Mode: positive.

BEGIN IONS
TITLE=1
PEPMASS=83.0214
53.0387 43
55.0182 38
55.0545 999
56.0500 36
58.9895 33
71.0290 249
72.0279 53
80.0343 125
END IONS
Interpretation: Best ion formula, uncertain: CH4N2NaO+. Some main peaks are unassigned, so the spectrum may be mixed. It comes off at 0.3 min.

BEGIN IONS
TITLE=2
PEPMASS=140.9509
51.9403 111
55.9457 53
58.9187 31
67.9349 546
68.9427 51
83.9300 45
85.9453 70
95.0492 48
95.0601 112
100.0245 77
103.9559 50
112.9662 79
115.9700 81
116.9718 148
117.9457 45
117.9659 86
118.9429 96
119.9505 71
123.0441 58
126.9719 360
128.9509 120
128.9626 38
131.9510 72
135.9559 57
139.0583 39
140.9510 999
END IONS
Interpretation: Likely inorganic or metal-containing ion. It comes off at 1.2 min.

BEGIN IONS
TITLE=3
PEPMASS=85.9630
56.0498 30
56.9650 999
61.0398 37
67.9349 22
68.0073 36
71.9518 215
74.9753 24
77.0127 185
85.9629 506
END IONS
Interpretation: Likely inorganic or metal-containing ion. It comes off at 1.3 min.

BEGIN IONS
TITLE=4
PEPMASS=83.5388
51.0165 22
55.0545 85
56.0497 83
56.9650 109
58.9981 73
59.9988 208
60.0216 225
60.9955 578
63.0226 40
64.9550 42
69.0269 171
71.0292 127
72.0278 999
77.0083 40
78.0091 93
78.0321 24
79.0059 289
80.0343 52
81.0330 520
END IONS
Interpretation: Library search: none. No formula scored well. It comes off at 1.3 min.

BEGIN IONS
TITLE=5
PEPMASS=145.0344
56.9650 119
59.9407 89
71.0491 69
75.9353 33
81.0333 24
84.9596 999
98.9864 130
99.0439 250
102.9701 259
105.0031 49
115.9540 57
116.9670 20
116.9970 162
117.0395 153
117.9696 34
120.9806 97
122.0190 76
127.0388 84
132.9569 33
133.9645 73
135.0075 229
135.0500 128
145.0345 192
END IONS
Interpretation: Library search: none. No formula scored well. Losses from the precursor: CO to 117.0395. It comes off at 1.2 min.

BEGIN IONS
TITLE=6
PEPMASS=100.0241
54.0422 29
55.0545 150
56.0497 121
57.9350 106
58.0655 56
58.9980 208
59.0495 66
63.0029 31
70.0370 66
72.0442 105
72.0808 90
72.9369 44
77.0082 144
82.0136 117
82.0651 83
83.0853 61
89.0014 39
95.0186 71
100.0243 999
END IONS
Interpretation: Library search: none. No formula scored well. Losses from the precursor: H2O to 82.0136. It comes off at 0.6 min.

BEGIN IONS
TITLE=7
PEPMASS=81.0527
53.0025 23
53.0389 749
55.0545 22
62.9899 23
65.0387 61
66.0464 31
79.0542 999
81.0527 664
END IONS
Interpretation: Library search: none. No formula scored well. It comes off at 0.5 min.

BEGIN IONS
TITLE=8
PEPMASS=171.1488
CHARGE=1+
55.0545 31 C4H7+ loss of C5H12N2O
72.0443 268 C3H6NO+ loss of C6H13N
83.0854 55 C6H11+ loss of C3H8N2O
89.0708 501 C3H9N2O+ loss of C6H10
116.1088 14
141.9708 25
156.0636 14
171.1490 999 C9H19N2O+ (precursor)
END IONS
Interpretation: C9H19N2O+; most likely C9H18N2O as [M+H]+. No structure assigned. It comes off at 0.4 min.
Candidates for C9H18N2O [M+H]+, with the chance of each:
  3-Cyclohexyl-1,1-dimethylurea, CN(C)C(=O)NC1CCCCC1 (28%)
  something else (72%)

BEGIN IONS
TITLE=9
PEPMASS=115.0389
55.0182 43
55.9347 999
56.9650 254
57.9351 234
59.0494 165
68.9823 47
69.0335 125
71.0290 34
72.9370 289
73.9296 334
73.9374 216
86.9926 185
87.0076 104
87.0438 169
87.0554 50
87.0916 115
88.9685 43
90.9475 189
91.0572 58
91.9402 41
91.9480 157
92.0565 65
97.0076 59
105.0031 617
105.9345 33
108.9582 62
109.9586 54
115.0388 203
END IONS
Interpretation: C5H7O3+; most likely C5H6O3 as [M+H]+. No structure assigned. Some main peaks are unassigned, so the spectrum may be mixed. It comes off at 1.2 min.

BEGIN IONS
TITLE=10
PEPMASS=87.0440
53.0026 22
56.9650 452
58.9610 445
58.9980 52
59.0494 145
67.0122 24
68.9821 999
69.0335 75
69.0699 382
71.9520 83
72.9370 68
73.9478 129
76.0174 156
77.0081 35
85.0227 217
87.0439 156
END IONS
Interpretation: C4H7O2+; most likely C4H6O2 as [M+H]+. No structure assigned. It comes off at 1.2 min.

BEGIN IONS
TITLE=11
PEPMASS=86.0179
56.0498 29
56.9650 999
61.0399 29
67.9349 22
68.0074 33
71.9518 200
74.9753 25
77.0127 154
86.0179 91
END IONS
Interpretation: Likely inorganic or metal-containing ion. It comes off at 1.2 min.

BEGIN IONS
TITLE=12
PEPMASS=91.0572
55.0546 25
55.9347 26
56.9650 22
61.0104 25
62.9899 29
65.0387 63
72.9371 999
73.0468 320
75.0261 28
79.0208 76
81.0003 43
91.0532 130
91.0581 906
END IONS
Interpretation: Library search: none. No formula scored well. Losses from the precursor: H2O to 73.0468. It comes off at 0.1 min.

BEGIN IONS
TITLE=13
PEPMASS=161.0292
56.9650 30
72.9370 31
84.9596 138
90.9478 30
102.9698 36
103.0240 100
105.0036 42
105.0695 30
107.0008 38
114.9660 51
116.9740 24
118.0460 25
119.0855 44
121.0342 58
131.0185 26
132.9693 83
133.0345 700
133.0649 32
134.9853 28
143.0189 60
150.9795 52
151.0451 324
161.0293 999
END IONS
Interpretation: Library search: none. No formula scored well. Losses from the precursor: CO to 133.0345. It comes off at 1.2 min.

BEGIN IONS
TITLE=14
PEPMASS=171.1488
50.9921 12
55.0544 20
56.9650 22
72.0444 261 C3H6NO+ loss of C6H13N
83.0855 53 C6H11+ loss of C3H8N2O
84.9594 26
86.9922 17
87.9933 16
89.0708 523 C3H9N2O+ loss of C6H10
102.0219 17
105.0039 13
106.0041 37
120.0306 22
129.0209 30
130.0162 83
139.1838 15
143.0190 20
147.0136 26
148.0266 60
161.0121 32
161.0287 32
171.1489 999 C9H19N2O+ (precursor)
END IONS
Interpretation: C9H19N2O+; most likely C9H18N2O as [M+H]+. No structure assigned. A better scan would help confirm this. It comes off at 1.3 min.

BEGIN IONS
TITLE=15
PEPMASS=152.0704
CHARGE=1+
58.0653 30
59.0731 18
92.9001 49
107.9598 61
110.0599 550 C6H8NO+ loss of C2H2O
111.0432 17
124.0753 26 C7H10NO+ loss of CO
133.9277 42
134.0597 34 C8H8NO+ loss of H2O
137.9084 19
141.1781 20
152.0705 999 C8H10NO2+ (precursor)
END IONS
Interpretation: [M+H]+ of C8H9NO2, probably Acetaminophen, CC(=O)Nc1ccc(O)cc1. It comes off at 1.0 min.
Candidates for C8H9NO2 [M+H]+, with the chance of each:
  Acetaminophen, CC(=O)Nc1ccc(O)cc1 (72%)
  something else (28%)

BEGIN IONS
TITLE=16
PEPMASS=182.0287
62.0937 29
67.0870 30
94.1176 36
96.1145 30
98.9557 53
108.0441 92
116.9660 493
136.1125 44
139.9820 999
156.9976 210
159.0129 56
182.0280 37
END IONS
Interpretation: Likely inorganic or metal-containing ion. It comes off at 0.3 min.

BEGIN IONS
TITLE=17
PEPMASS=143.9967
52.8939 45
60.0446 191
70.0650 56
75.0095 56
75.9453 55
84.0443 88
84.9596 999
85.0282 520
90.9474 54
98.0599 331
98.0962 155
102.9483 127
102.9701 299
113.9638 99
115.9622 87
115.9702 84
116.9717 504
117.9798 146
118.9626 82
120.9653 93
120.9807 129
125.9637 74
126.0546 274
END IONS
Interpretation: Likely inorganic or metal-containing ion. A better scan would help confirm this. It comes off at 1.2 min.

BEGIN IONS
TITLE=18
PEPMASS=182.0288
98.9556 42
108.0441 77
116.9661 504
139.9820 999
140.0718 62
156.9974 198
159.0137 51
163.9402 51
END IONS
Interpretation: Likely inorganic or metal-containing ion. It comes off at 1.2 min.

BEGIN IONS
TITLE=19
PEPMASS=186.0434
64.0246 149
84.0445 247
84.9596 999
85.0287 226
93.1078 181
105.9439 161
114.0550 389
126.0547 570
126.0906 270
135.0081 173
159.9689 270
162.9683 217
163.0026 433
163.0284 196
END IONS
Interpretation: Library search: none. No formula scored well. Fragments with one fitting formula: 84.0445 C4H6NO+. It comes off at 1.2 min.

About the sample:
Organism: Homo sapiens
Method: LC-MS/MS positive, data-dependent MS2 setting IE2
Material: plasma (reference material SRM 1950)
Dataset: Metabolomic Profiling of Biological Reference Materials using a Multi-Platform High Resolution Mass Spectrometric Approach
